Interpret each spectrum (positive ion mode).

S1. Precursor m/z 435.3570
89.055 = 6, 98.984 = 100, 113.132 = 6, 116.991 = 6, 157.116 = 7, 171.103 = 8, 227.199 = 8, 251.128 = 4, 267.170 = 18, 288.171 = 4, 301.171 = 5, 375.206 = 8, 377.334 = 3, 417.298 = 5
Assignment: Ion C24H52O4P+, likely [M+H]+ of C24H51O4P; structure open. A better scan would help confirm this. Retention 569 s.
Annotated peaks: m/z 98.984 H4O4P+; m/z 113.132 C8H17+; m/z 267.170 C12H28O4P+
Possible structures for C24H51O4P [M+H]+ (probability): Tris(2-ethylhexyl)phosphate, CCCCC(CC)COP(=O)(OCC(CC)CCCC)OCC(CC)CCCC: 0.27; didodecyl hydrogen phosphate, CCCCCCCCCCCCOP(=O)(O)OCCCCCCCCCCCC: 0.05; trioctyl phosphate, CCCCCCCCOP(=O)(OCCCCCCCC)OCCCCCCCC: 0.03; other: 0.65

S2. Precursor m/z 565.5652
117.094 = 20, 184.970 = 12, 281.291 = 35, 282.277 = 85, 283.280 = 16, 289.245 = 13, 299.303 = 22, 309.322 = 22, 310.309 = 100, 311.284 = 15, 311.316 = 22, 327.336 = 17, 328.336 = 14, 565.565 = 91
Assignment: Tentatively N-[2-(hexadecanoylamino)ethyl]octadecanamide, CCCCCCCCCCCCCCCCCC(=O)NCCNC(=O)CCCCCCCCCCCCCCC or a related isomer (C36H72N2O2, [M+H]+). Retention 582 s.
Annotated peaks: m/z 282.277 C18H36NO+; m/z 299.303 C18H39N2O+; m/z 310.309 C20H40NO+; m/z 327.336 C20H43N2O+; m/z 565.565 C36H73N2O2+ precursor
Possible structures for C36H72N2O2 [M+H]+ (probability): N-[2-(hexadecanoylamino)ethyl]octadecanamide, CCCCCCCCCCCCCCCCCC(=O)NCCNC(=O)CCCCCCCCCCCCCCC: 0.69; other: 0.31

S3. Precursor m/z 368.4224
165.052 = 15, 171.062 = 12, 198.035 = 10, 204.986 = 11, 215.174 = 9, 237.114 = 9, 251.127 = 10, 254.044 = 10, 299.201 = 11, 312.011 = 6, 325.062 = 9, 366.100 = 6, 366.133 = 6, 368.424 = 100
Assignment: Best ion formula, uncertain: C25H54N+. A better scan would help confirm this. Retention 594 s.

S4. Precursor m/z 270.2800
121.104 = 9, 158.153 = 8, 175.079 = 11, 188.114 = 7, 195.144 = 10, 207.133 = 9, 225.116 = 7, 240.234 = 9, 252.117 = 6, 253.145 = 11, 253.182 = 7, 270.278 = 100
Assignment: Best ion formula, uncertain: C17H36NO+. A better scan would help confirm this. Retention 585 s.

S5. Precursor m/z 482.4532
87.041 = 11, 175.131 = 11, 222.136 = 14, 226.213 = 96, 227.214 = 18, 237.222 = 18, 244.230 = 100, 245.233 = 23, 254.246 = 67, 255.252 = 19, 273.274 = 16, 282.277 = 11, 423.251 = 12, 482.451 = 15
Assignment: Ion formula C30H60NO3+; adduct and structure open. A better scan would help confirm this. Some main peaks are unassigned, so the spectrum may be mixed. Retention 582 s.

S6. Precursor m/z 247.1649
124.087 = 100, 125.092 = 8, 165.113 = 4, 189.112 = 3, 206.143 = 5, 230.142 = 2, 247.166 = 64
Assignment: Best ion formula, uncertain: C12H19N6+. A better scan would help confirm this. Retention 598 s.
Annotated peaks: m/z 124.087 C6H10N3+; m/z 247.166 C12H19N6+ precursor

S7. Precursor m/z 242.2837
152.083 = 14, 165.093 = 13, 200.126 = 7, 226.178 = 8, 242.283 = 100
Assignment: Ion formula C16H36N+; adduct and structure open. Retention 594 s.

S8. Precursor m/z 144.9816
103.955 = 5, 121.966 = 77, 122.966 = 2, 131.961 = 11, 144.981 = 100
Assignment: Likely inorganic or metal-containing ion. Retention 594 s.

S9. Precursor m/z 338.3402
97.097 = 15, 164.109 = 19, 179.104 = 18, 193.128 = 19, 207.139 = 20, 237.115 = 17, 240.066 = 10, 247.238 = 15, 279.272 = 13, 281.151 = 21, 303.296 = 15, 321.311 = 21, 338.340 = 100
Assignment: Best ion formula, uncertain: C22H44NO+. A better scan would help confirm this. Retention 589 s.

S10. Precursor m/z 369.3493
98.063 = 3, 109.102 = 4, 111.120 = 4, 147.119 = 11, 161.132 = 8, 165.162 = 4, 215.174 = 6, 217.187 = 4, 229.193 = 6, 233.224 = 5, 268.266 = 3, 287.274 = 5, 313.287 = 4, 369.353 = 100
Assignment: Best ion formula, uncertain: C27H45+. Retention 576 s.

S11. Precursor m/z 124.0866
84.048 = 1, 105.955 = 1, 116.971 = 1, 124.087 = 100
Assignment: Best ion formula, uncertain: C6H10N3+. Retention 595 s.

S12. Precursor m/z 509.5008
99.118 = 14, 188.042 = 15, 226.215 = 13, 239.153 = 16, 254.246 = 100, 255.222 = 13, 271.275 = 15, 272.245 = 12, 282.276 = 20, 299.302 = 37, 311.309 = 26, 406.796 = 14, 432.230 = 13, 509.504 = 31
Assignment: Best ion formula, uncertain: C32H65N2O2+. A better scan would help confirm this. Retention 586 s.

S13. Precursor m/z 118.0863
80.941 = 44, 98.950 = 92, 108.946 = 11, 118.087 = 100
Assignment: Best ion formula, uncertain: C5H12NO2+. Some main peaks are unassigned, so the spectrum may be mixed. Retention 596 s.

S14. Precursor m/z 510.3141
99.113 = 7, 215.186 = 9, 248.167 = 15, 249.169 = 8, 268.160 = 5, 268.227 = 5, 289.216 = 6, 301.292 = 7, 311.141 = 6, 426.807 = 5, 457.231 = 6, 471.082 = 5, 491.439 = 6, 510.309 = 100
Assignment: Best ion formula, uncertain: C33H40N3O2+. A better scan would help confirm this. Retention 593 s.

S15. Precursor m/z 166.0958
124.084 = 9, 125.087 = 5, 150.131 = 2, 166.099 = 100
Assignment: Best ion formula, uncertain: C8H12N3O+. A better scan would help confirm this. Retention 595 s.

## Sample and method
Source: Homo sapiens
Acquired on: maXis
Preparation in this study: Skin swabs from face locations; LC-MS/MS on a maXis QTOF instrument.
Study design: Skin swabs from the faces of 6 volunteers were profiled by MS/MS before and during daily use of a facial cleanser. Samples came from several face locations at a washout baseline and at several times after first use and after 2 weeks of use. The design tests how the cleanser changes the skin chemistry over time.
Sample metadata: time: day 14, 4 hours after use; material: facial skin swab; treatment: Colgate facial cleanser
Data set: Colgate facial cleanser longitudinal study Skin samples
